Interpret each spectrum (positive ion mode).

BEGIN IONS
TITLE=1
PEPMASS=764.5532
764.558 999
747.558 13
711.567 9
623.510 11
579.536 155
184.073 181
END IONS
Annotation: C44H79NO7P+; most likely C44H78NO7P as [M+H]+. No structure assigned. Class: Glycerophospholipids. Confidence 0.73. Elutes at 6.2 min.
Peak formulas, by exact mass: 764.558 C44H79NO7P+ (precursor); 579.536 C37H71O4+; 184.073 C5H15NO4P+

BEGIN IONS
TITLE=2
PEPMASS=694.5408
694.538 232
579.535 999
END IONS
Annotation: Tentative composition C37H77NO8P+. Elutes at 6.5 min.

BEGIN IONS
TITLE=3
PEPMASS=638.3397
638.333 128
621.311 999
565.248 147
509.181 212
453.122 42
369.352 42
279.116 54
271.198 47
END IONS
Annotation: Tentative composition C33H54NO7P2+. Confidence 0.59. Elutes at 6.5 min.
Structure candidates for C33H50O7P2 [M+NH4]+, most likely first: CC(C)(C)c1ccc(OP2OCC3(CO2)COP(=O)(Oc2ccc(C(C)(C)C)cc2C(C)(C)C)OC3)c(C(C)(C)C)c1 21%; none of these 79%
Peak formulas, by exact mass: 638.333 C33H54NO7P2+ (precursor); 621.311 C33H51O7P2+ (NH3 lost); 565.248 C29H43O7P2+ (C4H11N lost); 453.122 C21H27O7P2+; 369.352 C27H45+

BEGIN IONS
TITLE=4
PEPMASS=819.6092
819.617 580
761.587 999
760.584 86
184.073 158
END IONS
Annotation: Probably PC O-40:7, C48H84NO7P, as [M+H]+. The selected precursor is its M+1 isotope peak. Confidence 0.77. Elutes at 6.7 min.

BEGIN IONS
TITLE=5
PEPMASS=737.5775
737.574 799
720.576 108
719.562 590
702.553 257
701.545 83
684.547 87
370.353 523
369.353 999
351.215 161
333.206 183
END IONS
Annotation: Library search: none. No formula scored well. Elutes at 7.1 min.

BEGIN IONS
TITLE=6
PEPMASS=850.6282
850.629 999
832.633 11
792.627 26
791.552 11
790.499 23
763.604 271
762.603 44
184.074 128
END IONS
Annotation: Tentative composition C49H89NO8P+. This scan alone may not settle the call. Elutes at 7.3 min.

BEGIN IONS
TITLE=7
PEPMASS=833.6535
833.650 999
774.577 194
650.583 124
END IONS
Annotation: [M+Na]+ of SM 42:3;O2, C47H91N2O6P. Confidence 1.00. Elutes at 7.3 min.
Peak formulas, by exact mass: 833.650 C47H91N2NaO6P+ (precursor); 774.577 C44H82NNaO6P+ (C3H9N lost)

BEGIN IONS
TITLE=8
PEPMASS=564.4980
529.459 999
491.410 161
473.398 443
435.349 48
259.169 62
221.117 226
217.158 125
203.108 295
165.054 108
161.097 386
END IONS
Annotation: C35H66NO4+; most likely C35H62O4 as [M+NH4]+. No structure assigned. Elutes at 7.4 min.

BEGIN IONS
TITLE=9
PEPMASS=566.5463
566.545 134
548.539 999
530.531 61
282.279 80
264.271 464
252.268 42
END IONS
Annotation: A weak lead: Cer 36:1;O2, C36H71NO3, [M+H]+. Confidence 0.67. Elutes at 7.5 min.
Peak formulas, by exact mass: 548.539 C36H70NO2+ (H2O lost); 530.531 C36H68NO+ (2 H2O lost); 282.279 C18H36NO+; 252.268 C17H34N+

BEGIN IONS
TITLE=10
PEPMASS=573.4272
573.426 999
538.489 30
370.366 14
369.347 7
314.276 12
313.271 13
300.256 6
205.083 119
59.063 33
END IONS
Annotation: Tentative composition C37H58NaO3+. Another ion of the same compound would help confirm this. Confidence 0.74. Elutes at 7.6 min.
Peak formulas, by exact mass: 573.426 C37H58NaO3+ (precursor); 205.083 C10H14NaO3+

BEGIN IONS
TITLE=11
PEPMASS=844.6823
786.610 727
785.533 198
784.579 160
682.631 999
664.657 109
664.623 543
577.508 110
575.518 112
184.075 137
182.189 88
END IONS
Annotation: The ion is C48H94NO10+. This scan alone may not settle the call. Elutes at 7.6 min.

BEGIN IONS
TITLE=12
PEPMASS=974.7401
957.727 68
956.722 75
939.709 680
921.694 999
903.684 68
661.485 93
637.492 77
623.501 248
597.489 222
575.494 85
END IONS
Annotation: A weak lead: Hex2Cer 42:2;O2, C54H101NO13, [M+H]+. The selected precursor is its M+2 isotope peak. Confidence 0.51. Elutes at 7.7 min.

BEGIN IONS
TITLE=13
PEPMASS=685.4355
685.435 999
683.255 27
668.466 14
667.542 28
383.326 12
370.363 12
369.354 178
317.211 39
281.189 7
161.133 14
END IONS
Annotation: Tentatively Tris(2,4-di-tert-butylphenyl)phosphate, CC(C)(C)c1ccc(OP(=O)(Oc2ccc(C(C)(C)C)cc2C(C)(C)C)Oc2ccc(C(C)(C)C)cc2C(C)(C)C)c(C(C)(C)C)c1 (C42H63O4P, [M+Na]+). Another ion of the same compound would help confirm this. Confidence 0.58. Elutes at 7.7 min.
Peak formulas, by exact mass: 685.435 C42H63NaO4P+ (precursor); 369.354 C27H45+; 161.133 C12H17+

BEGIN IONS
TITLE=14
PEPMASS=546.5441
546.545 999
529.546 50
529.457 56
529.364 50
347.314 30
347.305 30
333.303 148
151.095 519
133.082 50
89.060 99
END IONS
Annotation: Tentative composition C33H72NO4+. This scan alone may not settle the call. Elutes at 8.1 min.

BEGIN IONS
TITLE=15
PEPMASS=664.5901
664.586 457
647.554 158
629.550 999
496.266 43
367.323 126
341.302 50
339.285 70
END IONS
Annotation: Tentative composition C41H78NO5+. Elutes at 8.2 min.
Peak formulas, by exact mass: 664.586 C41H78NO5+ (precursor); 629.550 C41H73O4+ (H2O + NH3 lost); 367.323 C23H43O3+

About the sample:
Organism or sample type: Rattus norvegicus
Sample metadata: genotype: high capacity runner; method: reversed phase LC-QTOF; material: plasma; feeding state: Fed; time: 52 weeks of diet; treatment: ad libitum feeding
Dataset: Metabolomics Workbench ST000758 - GNPS - Effects of caloric restriction in HCR/LCR rats
